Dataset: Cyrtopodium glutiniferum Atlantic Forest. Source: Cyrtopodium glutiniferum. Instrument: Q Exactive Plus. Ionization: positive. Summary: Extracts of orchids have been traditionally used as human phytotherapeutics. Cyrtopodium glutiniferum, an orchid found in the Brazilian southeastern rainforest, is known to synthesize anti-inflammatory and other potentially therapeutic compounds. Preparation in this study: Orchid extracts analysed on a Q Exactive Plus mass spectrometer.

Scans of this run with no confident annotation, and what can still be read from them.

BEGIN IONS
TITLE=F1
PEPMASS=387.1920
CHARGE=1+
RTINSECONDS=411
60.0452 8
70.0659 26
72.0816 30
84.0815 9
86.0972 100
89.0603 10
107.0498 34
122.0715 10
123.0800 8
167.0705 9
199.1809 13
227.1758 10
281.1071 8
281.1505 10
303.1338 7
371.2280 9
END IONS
Low-mass fragments fit 122.0715 C6H8N3+, 107.0498 C7H7O+, 89.0603 C4H9O2+, 86.0972 C5H12N+, 84.0815 C5H10N+, 72.0816 C4H10N+, 70.0659 C4H8N+, 60.0452 C2H6NO+. Commonly read as 86.0972 (leucine or isoleucine immonium), 70.0659 (proline immonium), though other structures fit.

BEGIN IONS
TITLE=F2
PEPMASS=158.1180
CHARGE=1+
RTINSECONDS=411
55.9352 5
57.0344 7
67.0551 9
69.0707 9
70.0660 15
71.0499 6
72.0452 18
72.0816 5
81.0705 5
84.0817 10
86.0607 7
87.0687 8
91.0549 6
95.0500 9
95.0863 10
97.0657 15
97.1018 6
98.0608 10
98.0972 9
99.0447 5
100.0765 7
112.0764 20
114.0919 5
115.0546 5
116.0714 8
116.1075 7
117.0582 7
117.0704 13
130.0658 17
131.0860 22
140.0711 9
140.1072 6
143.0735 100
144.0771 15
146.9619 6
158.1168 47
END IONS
Best ion formula, uncertain: C8H16NO2+.

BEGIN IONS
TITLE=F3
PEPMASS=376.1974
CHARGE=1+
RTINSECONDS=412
70.0657 9 C4H8N+
85.0290 11 C4H5O2+
86.0971 10 C5H12N+
91.0549 8 C7H7+
97.0291 4 C5H5O2+
98.0972 58 C6H12N+
107.0497 18 C7H7O+
110.0721 13
137.0602 100 C8H9O2+
138.0634 13
158.1182 14 C8H16NO2+
179.0706 11 C10H11O3+
288.0995 10
302.1189 5
376.1930 6
END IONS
Best ion formula, uncertain: C17H30NO8+. This ion alone may not settle the call. (p = 0.54)

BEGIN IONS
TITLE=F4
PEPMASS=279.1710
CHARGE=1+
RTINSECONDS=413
57.0709 4 C4H9+
58.0661 9 C3H8N+
59.0738 2
60.0817 22 C3H10N+
84.0816 14 C5H10N+
91.0547 1 C7H7+
105.0705 7 C8H9+
118.0661 2 C8H8N+
120.0813 8 C8H10N+
129.0704 2 C10H9+
129.1028 8 C6H13N2O+
130.0869 5 C6H12NO2+
146.0602 3 C9H8NO+
146.0969 15 C10H12N+
147.1004 2
147.1132 2 C6H15N2O2+
149.0239 33 C8H5O3+
150.0272 4
164.0712 1 C9H10NO2+
168.0423 1
174.0922 4 C11H12NO+
192.1023 6 C11H14NO2+ loss of C4H9NO
220.0970 2 C12H14NO3+ loss of C3H9N
233.1656 8 C14H21N2O+ loss of CH2O2
234.1686 2
262.1073 3
279.1712 100 precursor
END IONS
C15H23N2O3+; most likely C15H23N2O3 as [M]+. No structure assigned. (p = 0.80).
Candidates for C15H23N2O3 [M]+, with the chance of each: 16% CC(C(=O)NC(Cc1ccccc1)C(=O)O)[N+](C)(C)C (in silico); 84% none of these

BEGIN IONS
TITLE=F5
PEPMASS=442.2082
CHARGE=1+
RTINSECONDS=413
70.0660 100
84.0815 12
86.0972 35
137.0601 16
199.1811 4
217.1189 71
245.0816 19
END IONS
Low-mass fragments fit 86.0972 C5H12N+, 84.0815 C5H10N+. Commonly read as 86.0972 (leucine or isoleucine immonium), though other structures fit.

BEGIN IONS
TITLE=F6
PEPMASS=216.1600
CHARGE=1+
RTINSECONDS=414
69.0708 12 C5H9+
70.0660 100 C4H8N+
71.0498 7 C4H7O+
79.0550 10 C6H7+
81.0343 20 C5H5O+
81.0707 10 C6H9+
83.0499 11 C5H7O+
84.0814 7 C5H10N+
91.0549 8 C7H7+
93.0708 11 C7H9+
95.0861 7 C7H11+
101.0602 7 C5H9O2+
105.0707 10 C8H9+
109.0530 16 C6H7NO+•
111.0448 17 C6H7O2+
119.0859 9 C9H11+ loss of C2H11NO3
127.0393 13
129.0549 11 C6H9O3+ loss of C5H13N
129.0702 7
143.0706 8 C7H11O3+ loss of C4H11N
143.0856 8
144.0810 16
145.0500 8
155.0710 26
156.1386 7 C9H18NO+ loss of C2H4O2
157.1018 12
171.1177 12
173.0821 19
174.1494 9 C9H20NO2+ loss of C2H2O
175.0878 9
180.1391 18 C11H18NO+ loss of 2 H2O
198.1495 39 C11H20NO2+ loss of H2O
199.0867 7
199.1122 8
199.1510 8
216.1595 40 precursor
END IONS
C11H22NO3+; most likely C11H21NO3 as [M+H]+. No structure assigned. (p = 0.80)

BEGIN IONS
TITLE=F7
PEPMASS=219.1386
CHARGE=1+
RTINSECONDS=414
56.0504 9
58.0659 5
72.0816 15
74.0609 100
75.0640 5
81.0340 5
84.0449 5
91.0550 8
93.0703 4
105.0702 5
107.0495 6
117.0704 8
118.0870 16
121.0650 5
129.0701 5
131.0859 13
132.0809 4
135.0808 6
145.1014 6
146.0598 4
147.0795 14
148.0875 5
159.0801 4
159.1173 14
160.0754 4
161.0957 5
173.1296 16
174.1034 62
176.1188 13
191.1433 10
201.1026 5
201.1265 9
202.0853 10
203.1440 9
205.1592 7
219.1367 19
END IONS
Best ion formula, uncertain: C14H19O2+.

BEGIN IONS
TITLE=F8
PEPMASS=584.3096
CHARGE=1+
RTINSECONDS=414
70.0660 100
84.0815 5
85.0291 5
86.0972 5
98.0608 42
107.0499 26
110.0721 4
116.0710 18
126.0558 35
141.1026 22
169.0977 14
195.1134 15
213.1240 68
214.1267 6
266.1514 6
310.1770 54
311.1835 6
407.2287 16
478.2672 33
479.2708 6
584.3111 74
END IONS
Low-mass fragments fit 169.0977 C8H13N2O2+, 141.1026 C7H13N2O+, 126.0558 C6H8NO2+, 116.0710 C5H10NO2+, 107.0499 C7H7O+, 98.0608 C5H8NO+, 86.0972 C5H12N+.
